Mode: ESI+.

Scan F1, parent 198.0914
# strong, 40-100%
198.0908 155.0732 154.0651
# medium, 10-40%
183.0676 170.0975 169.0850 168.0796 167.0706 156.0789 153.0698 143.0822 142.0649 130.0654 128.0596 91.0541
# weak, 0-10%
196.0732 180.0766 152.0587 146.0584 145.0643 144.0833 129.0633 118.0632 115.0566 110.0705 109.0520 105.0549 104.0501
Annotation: Ion formula probably C13H12NO+. The call may need more than this one scan. Estimated probability 0.80. Observed at 339 s.
Peaks: m/z 198.0908 C13H12NO+ (precursor); m/z 183.0676 C12H9NO+•; m/z 168.0796 C12H10N+; m/z 155.0732 C11H9N+•; m/z 154.0651 C11H8N+; m/z 153.0698 C12H9+; m/z 145.0643 C10H9O+; m/z 142.0649 C10H8N+; m/z 130.0654 C9H8N+; m/z 104.0501 C7H6N+; m/z 91.0541 C7H7+

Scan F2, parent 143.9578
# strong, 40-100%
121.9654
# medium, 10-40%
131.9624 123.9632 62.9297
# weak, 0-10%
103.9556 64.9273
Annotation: Likely inorganic or metal-containing ion. Estimated probability 0.80. Observed at 681 s.

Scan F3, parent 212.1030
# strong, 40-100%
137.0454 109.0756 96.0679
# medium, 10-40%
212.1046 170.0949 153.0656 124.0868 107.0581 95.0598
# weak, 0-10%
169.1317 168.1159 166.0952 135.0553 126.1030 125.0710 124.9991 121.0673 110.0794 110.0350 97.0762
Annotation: Likely N-Acetyl-3-methylhistidine, CC(=O)NC(Cc1cncn1C)C(=O)O (C9H13N3O3, [M+H]+). Likely class: Carboxylic acids and derivatives. Estimated probability 0.79. Observed at 19 s.
Candidates for C9H13N3O3 [M+H]+, with the chance of each: N-Acetyl-3-methylhistidine, CC(=O)NC(Cc1cncn1C)C(=O)O (0.79); none of these (0.21)
Peaks: m/z 212.1046 C9H14N3O3+ (precursor); m/z 153.0656 C7H9N2O2+ from *C(Cc1cncn1C)C(=O)O; m/z 135.0553 C7H7N2O+; m/z 125.0710 C6H9N2O+; m/z 124.0868 C6H10N3+; m/z 110.0350 C4H4N3O+; m/z 109.0756 C6H9N2+; m/z 97.0762 C5H9N2+ from *Cc1cncn1C; m/z 95.0598 C5H7N2+ from *Cc1cncn1C

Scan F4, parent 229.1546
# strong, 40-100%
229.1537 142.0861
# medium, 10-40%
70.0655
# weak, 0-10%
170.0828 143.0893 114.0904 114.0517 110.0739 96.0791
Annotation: Tentatively Tmap, CC(C(=O)N1CCCC1C(=O)[O-])[N+](C)(C)C (C11H21N2O3, [M]+). Estimated probability 0.68. Observed at 25 s.
Candidates, with the chance of each: Tmap, CC(C(=O)N1CCCC1C(=O)[O-])[N+](C)(C)C as [M]+ (0.68); C[N+](C)(C)CCC(=O)N1CCCC1C(=O)O as [M]+ (in silico) (0.03); none of these (0.29)
Peaks: m/z 229.1537 C11H21N2O3+ (precursor); m/z 142.0861 C7H12NO2+; m/z 70.0655 C4H8N+

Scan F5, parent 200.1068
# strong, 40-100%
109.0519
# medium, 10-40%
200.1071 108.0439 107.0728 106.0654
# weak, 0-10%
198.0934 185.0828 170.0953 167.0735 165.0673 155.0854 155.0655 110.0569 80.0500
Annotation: [M+H]+ of C13H13NO; a weak lead is 3-(4-methylanilino)phenol, Cc1ccc(Nc2cccc(O)c2)cc1 or something close to it. Estimated probability 0.50. Observed at 335 s.
Peaks: m/z 200.1071 C13H14NO+ (precursor); m/z 109.0519 C6H7NO+•; m/z 108.0439 C6H6NO+; m/z 107.0728 C7H9N+•; m/z 106.0654 C7H8N+

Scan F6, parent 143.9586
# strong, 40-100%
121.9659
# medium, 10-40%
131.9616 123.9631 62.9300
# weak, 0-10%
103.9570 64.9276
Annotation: Likely inorganic or metal-containing ion. Estimated probability 0.80. Observed at 764 s.

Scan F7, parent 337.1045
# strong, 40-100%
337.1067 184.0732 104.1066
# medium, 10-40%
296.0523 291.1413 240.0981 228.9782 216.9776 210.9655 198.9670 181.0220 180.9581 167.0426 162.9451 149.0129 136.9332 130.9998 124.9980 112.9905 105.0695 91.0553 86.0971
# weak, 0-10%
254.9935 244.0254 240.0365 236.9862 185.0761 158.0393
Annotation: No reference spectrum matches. Formula: undetermined. Fragments with one fitting formula: 105.0695 C8H9+, 104.1066 C5H14NO+. Often a marker: 104.1066 (choline); isomers are possible. Observed at 391 s.

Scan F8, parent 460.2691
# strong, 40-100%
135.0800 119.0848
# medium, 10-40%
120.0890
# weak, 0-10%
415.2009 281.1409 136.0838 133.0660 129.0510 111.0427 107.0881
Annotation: Ion formula probably C26H38NO6+. A better scan would help confirm this. Estimated probability 0.78. Observed at 378 s.
Peaks: m/z 135.0800 C9H11O+; m/z 119.0848 C9H11+

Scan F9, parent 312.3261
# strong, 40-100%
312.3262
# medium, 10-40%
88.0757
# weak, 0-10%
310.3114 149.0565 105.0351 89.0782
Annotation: The ion is C20H42NO+. A better scan would help confirm this. Estimated probability 0.96. Observed at 565 s.
Peaks: m/z 312.3262 C20H42NO+ (precursor); m/z 88.0757 C4H10NO+

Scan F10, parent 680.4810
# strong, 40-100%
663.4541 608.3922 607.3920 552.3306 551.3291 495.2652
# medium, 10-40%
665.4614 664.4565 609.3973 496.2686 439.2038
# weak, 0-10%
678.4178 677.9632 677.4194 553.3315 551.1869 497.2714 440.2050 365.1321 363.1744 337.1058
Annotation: Likely Tris(2,4-di-tert-butylphenyl)phosphate, CC(C)(C)c1ccc(OP(=O)(Oc2ccc(C(C)(C)C)cc2C(C)(C)C)Oc2ccc(C(C)(C)C)cc2C(C)(C)C)c(C(C)(C)C)c1 (C42H63O4P, [M+NH4]+). Estimated probability 0.80. Observed at 709 s.
Candidates for C42H63O4P [M+NH4]+, with the chance of each: Tris(2,4-di-tert-butylphenyl)phosphate, CC(C)(C)c1ccc(OP(=O)(Oc2ccc(C(C)(C)C)cc2C(C)(C)C)Oc2ccc(C(C)(C)C)cc2C(C)(C)C)c(C(C)(C)C)c1 (0.80); none of these (0.20)
Peaks: m/z 663.4541 C42H64O4P+; m/z 607.3920 C38H56O4P+; m/z 551.3291 C34H48O4P+; m/z 495.2652 C30H40O4P+; m/z 439.2038 C26H32O4P+

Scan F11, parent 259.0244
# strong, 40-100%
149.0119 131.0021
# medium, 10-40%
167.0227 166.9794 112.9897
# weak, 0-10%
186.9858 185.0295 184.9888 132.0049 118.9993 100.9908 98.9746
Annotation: Likely metal adduct ion. Estimated probability 0.82. Observed at 316 s.

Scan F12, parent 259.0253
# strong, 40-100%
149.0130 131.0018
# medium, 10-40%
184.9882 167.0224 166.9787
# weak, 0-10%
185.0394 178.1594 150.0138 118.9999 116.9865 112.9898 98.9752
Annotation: Likely metal adduct ion. Estimated probability 0.82. Observed at 349 s.

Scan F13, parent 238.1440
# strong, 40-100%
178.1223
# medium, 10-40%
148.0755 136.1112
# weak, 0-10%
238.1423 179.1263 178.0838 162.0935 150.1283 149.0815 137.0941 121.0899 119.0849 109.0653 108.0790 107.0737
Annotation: Ion C13H20NO3+, likely [M+H]+ of C13H19NO3; structure open. A better scan would help confirm this. Estimated probability 0.82. Observed at 325 s.
Peaks: m/z 238.1423 C13H20NO3+ (precursor); m/z 178.1223 C11H16NO+; m/z 150.1283 C10H16N+; m/z 148.0755 C9H10NO+; m/z 136.1112 C9H14N+; m/z 119.0849 C9H11+; m/z 109.0653 C7H9O+

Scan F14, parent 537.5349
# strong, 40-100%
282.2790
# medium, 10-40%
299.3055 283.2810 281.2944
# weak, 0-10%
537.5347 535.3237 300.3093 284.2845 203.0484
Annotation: [M+H]+ of C34H68N2O2; a weak lead is N-[2-(hexadecanoylamino)ethyl]hexadecanamide, CCCCCCCCCCCCCCCC(=O)NCCNC(=O)CCCCCCCCCCCCCCC or something close to it. Estimated probability 0.68. Observed at 717 s.
Candidates for C34H68N2O2 [M+H]+, with the chance of each: N-[2-(hexadecanoylamino)ethyl]hexadecanamide, CCCCCCCCCCCCCCCC(=O)NCCNC(=O)CCCCCCCCCCCCCCC (0.68); none of these (0.32)
Peaks: m/z 537.5347 C34H69N2O2+ (precursor); m/z 299.3055 C18H39N2O+; m/z 282.2790 C18H36NO+; m/z 281.2944 C18H37N2+

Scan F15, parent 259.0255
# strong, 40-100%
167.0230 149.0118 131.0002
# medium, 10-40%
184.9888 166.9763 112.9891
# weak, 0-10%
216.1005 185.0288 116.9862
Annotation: Likely metal adduct ion. Estimated probability 0.82. Observed at 255 s.

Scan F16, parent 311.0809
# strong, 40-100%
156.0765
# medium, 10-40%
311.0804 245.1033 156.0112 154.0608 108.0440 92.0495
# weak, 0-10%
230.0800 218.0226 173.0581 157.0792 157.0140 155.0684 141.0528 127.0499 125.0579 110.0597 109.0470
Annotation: Likely Sulfadimethoxine, COc1cc(NS(=O)(=O)c2ccc(N)cc2)nc(OC)n1 (C12H14N4O4S, [M+H]+). Likely class: Benzene and substituted derivatives. Estimated probability 0.79. Observed at 262 s.
Candidates for C12H14N4O4S [M+H]+, with the chance of each: Sulfadimethoxine, COc1cc(NS(=O)(=O)c2ccc(N)cc2)nc(OC)n1 (0.79); sulphamoprine, COc1cc(OC)nc(NS(=O)(=O)c2ccc(N)cc2)n1 (0.09); Sulfadoxine, COc1ncnc(NS(=O)(=O)c2ccc(N)cc2)c1OC (0.05); none of these (0.07)
Peaks: m/z 311.0804 C12H15N4O4S+ (precursor); m/z 245.1033 C12H13N4O2+; m/z 218.0226 C6H8N3O4S+ from *S(=O)(=O)Nc1cc(OC)nc(OC)n1; m/z 156.0765 C6H10N3O2+ from *Nc1cc(OC)nc(OC)n1; m/z 156.0112 C6H6NO2S+ from *S(=O)(=O)c1ccc(N)cc1; m/z 154.0608 C6H8N3O2+ from *Nc1cc(OC)nc(OC)n1; m/z 108.0440 C6H6NO+; m/z 92.0495 C6H6N+ from *c1ccc(N)cc1

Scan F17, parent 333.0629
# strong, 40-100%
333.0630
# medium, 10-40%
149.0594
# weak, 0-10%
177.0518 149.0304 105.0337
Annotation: Likely Sulfadimethoxine, COc1cc(NS(=O)(=O)c2ccc(N)cc2)nc(OC)n1 (C12H14N4O4S, [M+Na]+). This ion alone may not settle the call. Estimated probability 0.74. Observed at 262 s.
Peaks: m/z 333.0630 C12H14N4NaO4S+ (precursor); m/z 177.0518 C8H10NaO3+; m/z 149.0594 C9H9O2+; m/z 105.0337 C7H5O+

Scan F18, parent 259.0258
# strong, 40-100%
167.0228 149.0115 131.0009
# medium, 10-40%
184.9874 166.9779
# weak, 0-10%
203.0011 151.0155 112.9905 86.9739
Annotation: Likely metal adduct ion. Estimated probability 0.82. Observed at 285 s.

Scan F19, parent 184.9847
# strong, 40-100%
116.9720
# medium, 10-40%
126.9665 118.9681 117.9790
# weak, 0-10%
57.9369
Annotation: Likely inorganic or metal-containing ion. Estimated probability 0.80. Observed at 663 s.

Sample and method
Source given for the study: food metagenome
Instrument: maXis
Study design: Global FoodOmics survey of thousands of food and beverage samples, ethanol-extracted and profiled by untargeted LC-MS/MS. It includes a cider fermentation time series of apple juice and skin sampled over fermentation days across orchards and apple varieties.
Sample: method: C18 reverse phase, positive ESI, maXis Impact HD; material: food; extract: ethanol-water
Dataset: GFOP - Food - Plate1-26;28
